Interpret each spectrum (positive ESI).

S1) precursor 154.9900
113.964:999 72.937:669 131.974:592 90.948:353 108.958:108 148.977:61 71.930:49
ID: Reads as inorganic or metal-containing ion. Eluted at 5.7 min.

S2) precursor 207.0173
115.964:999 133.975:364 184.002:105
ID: Reads as inorganic or metal-containing ion. Eluted at 5.9 min.

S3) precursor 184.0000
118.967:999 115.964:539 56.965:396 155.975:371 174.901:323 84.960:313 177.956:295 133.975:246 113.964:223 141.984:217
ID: Reads as inorganic or metal-containing ion. Eluted at 5.9 min.

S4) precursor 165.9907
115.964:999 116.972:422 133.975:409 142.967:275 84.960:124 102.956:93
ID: Reads as inorganic or metal-containing ion. Eluted at 6.0 min.

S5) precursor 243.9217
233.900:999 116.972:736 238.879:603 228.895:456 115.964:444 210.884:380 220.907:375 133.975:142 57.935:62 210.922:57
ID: Reads as inorganic or metal-containing ion. Eluted at 6.1 min.

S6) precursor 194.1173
194.118:999[C11H16NO2+ precursor] 135.044:606[C8H7O2+ (C3H9N lost)] 58.066:181[C3H8N+] 148.978:91
ID: Composition C11H16NO2+; not identified further. A better scan would help confirm this. Eluted at 6.1 min.
Candidates for C11H16NO2 [M]+, with the chance of each: (4-carboxyphenyl)methyl-trimethylazanium, C[N+](C)(C)Cc1ccc(C(=O)O)cc1, p=0.47; other, p=0.53

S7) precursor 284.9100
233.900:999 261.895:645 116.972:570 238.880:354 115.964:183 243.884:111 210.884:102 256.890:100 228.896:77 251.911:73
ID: Reads as inorganic or metal-containing ion. Eluted at 6.1 min.

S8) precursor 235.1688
235.170:999[C15H23O2+ precursor] 179.107:239[C11H15O2+ (C4H8 lost)] 57.070:213[C4H9+] 84.960:29 196.906:25 200.812:25 207.877:22 147.934:21
ID: Likely 3,5-Ditert-butyl-4-hydroxybenzaldehyde, CC(C)(C)c1cc(C=O)cc(C(C)(C)C)c1O (C15H22O2, [M+H]+). Eluted at 6.2 min.
Candidates for C15H22O2 [M+H]+, with the chance of each: 3,5-Ditert-butyl-4-hydroxybenzaldehyde, CC(C)(C)c1cc(C=O)cc(C(C)(C)C)c1O, p=0.76; 3,5-Di-tert-butylsalicylaldehyde, CC(C)(C)c1cc(C=O)c(O)c(C(C)(C)C)c1, p=0.11; other, p=0.13

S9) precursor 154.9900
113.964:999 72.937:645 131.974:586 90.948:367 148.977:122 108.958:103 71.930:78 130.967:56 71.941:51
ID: Reads as inorganic or metal-containing ion. Eluted at 6.2 min.

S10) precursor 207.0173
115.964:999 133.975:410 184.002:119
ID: Reads as inorganic or metal-containing ion. Eluted at 6.4 min.

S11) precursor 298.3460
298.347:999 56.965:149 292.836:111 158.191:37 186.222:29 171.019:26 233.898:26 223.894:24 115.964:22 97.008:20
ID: Best ion formula, uncertain: C20H44N+. May be an in-source fragment. Eluted at 6.4 min.

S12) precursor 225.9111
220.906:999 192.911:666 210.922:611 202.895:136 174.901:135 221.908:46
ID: Reads as inorganic or metal-containing ion. Eluted at 6.4 min.

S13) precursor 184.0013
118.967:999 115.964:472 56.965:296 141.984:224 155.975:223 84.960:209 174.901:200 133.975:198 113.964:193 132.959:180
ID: Reads as inorganic or metal-containing ion. Eluted at 6.5 min.

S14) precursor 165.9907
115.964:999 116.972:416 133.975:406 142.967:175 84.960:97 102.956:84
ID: Reads as inorganic or metal-containing ion. Eluted at 6.5 min.

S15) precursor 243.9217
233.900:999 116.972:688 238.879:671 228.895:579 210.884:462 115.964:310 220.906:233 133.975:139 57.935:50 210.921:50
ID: Reads as inorganic or metal-containing ion. Eluted at 6.6 min.

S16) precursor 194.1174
194.118:999[C11H16NO2+ precursor] 135.044:664[C8H7O2+ (C3H9N lost)] 58.066:194[C3H8N+] 148.977:122 107.049:30[C7H7O+ (C4H9NO lost)]
ID: [M]+ of C11H16NO2; best candidate, uncertain: (4-carboxyphenyl)methyl-trimethylazanium, C[N+](C)(C)Cc1ccc(C(=O)O)cc1. Eluted at 6.6 min.
Candidates for C11H16NO2 [M]+, with the chance of each: (4-carboxyphenyl)methyl-trimethylazanium, C[N+](C)(C)Cc1ccc(C(=O)O)cc1, p=0.56; (3-carboxyphenyl)methyl-trimethylazanium, C[N+](C)(C)Cc1cccc(C(=O)O)c1, p=0.06; other, p=0.38

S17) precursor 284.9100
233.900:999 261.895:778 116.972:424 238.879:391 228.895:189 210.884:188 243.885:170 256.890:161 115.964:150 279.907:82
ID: Reads as inorganic or metal-containing ion. Eluted at 6.6 min.

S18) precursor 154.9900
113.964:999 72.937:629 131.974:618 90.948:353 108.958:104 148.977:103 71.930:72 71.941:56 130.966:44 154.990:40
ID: Reads as inorganic or metal-containing ion. Eluted at 6.8 min.

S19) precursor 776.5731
89.060:999[C4H9O2+] 133.086:611[C6H13O3+] 177.112:275[C8H17O4+] 87.044:70[C4H7O2+] 356.821:70 628.786:62 91.932:50 60.936:45
ID: Best ion formula, uncertain: C38H82NO14+. Class: Organooxygen compounds. Eluted at 6.8 min.
Candidates for C38H78O14 [M+NH4]+, with the chance of each: CCCCCCCCCCCCOCCOCCOCCOCCOCCOCCOCCOCCOCCOCCOCCOCCOCCO, p=0.42; other, p=0.58

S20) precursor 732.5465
89.060:999[C4H9O2+] 133.086:631[C6H13O3+] 87.044:172[C4H7O2+] 177.112:162[C8H17O4+] 100.085:59
ID: Tentatively CCCCCCCCCCCCOCCOCCOCCOCCOCCOCCOCCOCCOCCOCCOCCOCCO or a related isomer (C36H74O13, [M+NH4]+). Class: Organooxygen compounds. Eluted at 6.8 min.
Candidates for C36H74O13 [M+NH4]+, with the chance of each: CCCCCCCCCCCCOCCOCCOCCOCCOCCOCCOCCOCCOCCOCCOCCOCCO, p=0.59; CCCCCCCCCCCCC(O)COCCOCCOCCOCCOCCOCCOCCOCCOCCOCCOCCO, p=0.03; other, p=0.38

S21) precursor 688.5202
89.060:999[C4H9O2+] 133.086:572[C6H13O3+] 177.112:103[C8H17O4+] 363.266:46 503.298:45 87.045:41[C4H7O2+]
ID: C34H74NO12+; most likely C34H70O12 as [M+NH4]+. No structure assigned. Class: Organooxygen compounds. Eluted at 6.8 min.
Candidates for C34H70O12 [M+NH4]+, with the chance of each: CCCCCCCCCCCCOCCOCCOCCOCCOCCOCCOCCOCCOCCOCCOCCO, p=0.36; CCCCCCCCCCC(C)OCCOCCOCCOCCOCCOCCOCCOCCOCCOCCOCCO (in silico), p=0.04; other, p=0.60

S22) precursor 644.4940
89.060:999[C4H9O2+] 133.086:622[C6H13O3+] 177.113:155[C8H17O4+] 87.044:52[C4H7O2+]
ID: C32H70NO11+; most likely C32H66O11 as [M+NH4]+. No structure assigned. Class: Organooxygen compounds. Eluted at 6.8 min.
Candidates for C32H66O11 [M+NH4]+, with the chance of each: CCCCCCCCCCCCOCCOCCOCCOCCOCCOCCOCCOCCOCCOCCO, p=0.37; CC(C)CC(C)CC(CC(C)C)OCCOCCOCCOCCOCCOCCOCCOCCOCCOCCO, p=0.06; CCCCCCCCCCC(C)OCCOCCOCCOCCOCCOCCOCCOCCOCCOCCO (in silico), p=0.04; other, p=0.53

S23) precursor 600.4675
89.060:999[C4H9O2+] 133.086:733[C6H13O3+] 177.112:235[C8H17O4+] 415.252:156[C18H39O10+] 342.048:42
ID: Likely Polidocanol, CCCCCCCCCCCCOCCOCCOCCOCCOCCOCCOCCOCCOCCO or a close isomer (C30H62O10, [M+NH4]+). Class: Organooxygen compounds. Eluted at 6.8 min.
Candidates for C30H62O10 [M+NH4]+, with the chance of each: Polidocanol, CCCCCCCCCCCCOCCOCCOCCOCCOCCOCCOCCOCCOCCO, p=0.85; other, p=0.15

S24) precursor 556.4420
89.060:999[C4H9O2+] 133.086:590[C6H13O3+] 371.228:193[C16H35O9+] 177.112:93[C8H17O4+] 226.270:44 168.002:43 95.969:42 103.140:41 152.161:40
ID: Likely Octaethylene glycol monododecyl ether, CCCCCCCCCCCCOCCOCCOCCOCCOCCOCCOCCOCCO or a close isomer (C28H58O9, [M+NH4]+). Class: Organooxygen compounds. Eluted at 6.9 min.
Candidates for C28H58O9 [M+NH4]+, with the chance of each: Octaethylene glycol monododecyl ether, CCCCCCCCCCCCOCCOCCOCCOCCOCCOCCOCCOCCO, p=0.74; other, p=0.26

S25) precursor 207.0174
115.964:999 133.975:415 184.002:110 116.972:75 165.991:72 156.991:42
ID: Reads as inorganic or metal-containing ion. A better scan would help confirm this. Eluted at 6.9 min.

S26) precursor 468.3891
89.060:999 133.086:625 283.176:343[C12H27O7+] 177.112:109 424.847:64 181.070:59 293.862:51 109.124:47 103.131:44
ID: C24H54NO7+; most likely C24H50O7 as [M+NH4]+. No structure assigned. Class: Organooxygen compounds. Eluted at 6.9 min.
Candidates for C24H50O7 [M+NH4]+, with the chance of each: Hexaethylene glycol monododecyl ether, CCCCCCCCCCCCOCCOCCOCCOCCOCCOCCO, p=0.15; CCCCCCCCCCC(C)OCCOCCOCCOCCOCCOCCO (in silico), p=0.05; CCCCCCCC(CCCC)OCCOCCOCCOCCOCCOCCO, p=0.04; other, p=0.76

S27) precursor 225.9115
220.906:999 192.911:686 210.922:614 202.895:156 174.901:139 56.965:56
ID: Reads as inorganic or metal-containing ion. Eluted at 7.0 min.

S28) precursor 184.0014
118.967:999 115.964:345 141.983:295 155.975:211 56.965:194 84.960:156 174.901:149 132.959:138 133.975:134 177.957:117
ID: Reads as inorganic or metal-containing ion. Eluted at 7.0 min.

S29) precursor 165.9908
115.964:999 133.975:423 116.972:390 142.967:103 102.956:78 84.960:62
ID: Reads as inorganic or metal-containing ion. Eluted at 7.0 min.

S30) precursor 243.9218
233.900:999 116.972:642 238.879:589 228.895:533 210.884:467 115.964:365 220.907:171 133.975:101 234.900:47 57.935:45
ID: Reads as inorganic or metal-containing ion. Eluted at 7.1 min.

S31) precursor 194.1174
194.118:999[C11H16NO2+ precursor] 135.044:613[C8H7O2+ (C3H9N lost)] 58.066:209[C3H8N+] 148.977:89
ID: [M]+ of C11H16NO2; best candidate, uncertain: (4-carboxyphenyl)methyl-trimethylazanium, C[N+](C)(C)Cc1ccc(C(=O)O)cc1. Eluted at 7.1 min.
Candidates for C11H16NO2 [M]+, with the chance of each: (4-carboxyphenyl)methyl-trimethylazanium, C[N+](C)(C)Cc1ccc(C(=O)O)cc1, p=0.57; (3-carboxyphenyl)methyl-trimethylazanium, C[N+](C)(C)Cc1cccc(C(=O)O)c1, p=0.06; other, p=0.37

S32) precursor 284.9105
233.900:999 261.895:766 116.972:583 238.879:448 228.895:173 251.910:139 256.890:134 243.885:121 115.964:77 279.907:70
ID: Reads as inorganic or metal-containing ion. Eluted at 7.1 min.

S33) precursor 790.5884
89.060:999[C4H9O2+] 133.086:582[C6H13O3+] 177.112:170[C8H17O4+] 87.044:89[C4H7O2+] 311.907:45 283.281:44 145.962:44
ID: Best ion formula, uncertain: C39H84NO14+. Eluted at 7.1 min.
Candidates for C39H80O14 [M+NH4]+, with the chance of each: CCCCCCCCCCCCCOCCOCCOCCOCCOCCOCCOCCOCCOCCOCCOCCOCCOCCO, p=0.47; other, p=0.53

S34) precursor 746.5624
89.060:999[C4H9O2+] 133.086:508[C6H13O3+] 177.113:178[C8H17O4+] 732.644:45 596.879:43 563.091:40
ID: C37H80NO13+; most likely C37H76O13 as [M+NH4]+. No structure assigned. Class: Organooxygen compounds. Eluted at 7.1 min.
Candidates for C37H76O13 [M+NH4]+, with the chance of each: CCCCCCCCCCCCCOCCOCCOCCOCCOCCOCCOCCOCCOCCOCCOCCOCCO, p=0.46; CC(C)CCCCCCCCCCOCCOCCOCCOCCOCCOCCOCCOCCOCCOCCOCCOCCO, p=0.04; other, p=0.50

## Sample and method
Instrument: Q Exactive
Method: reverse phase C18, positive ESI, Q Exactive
Run type: blank
Title: ABX 3D Mouse Plates 1-16
Repository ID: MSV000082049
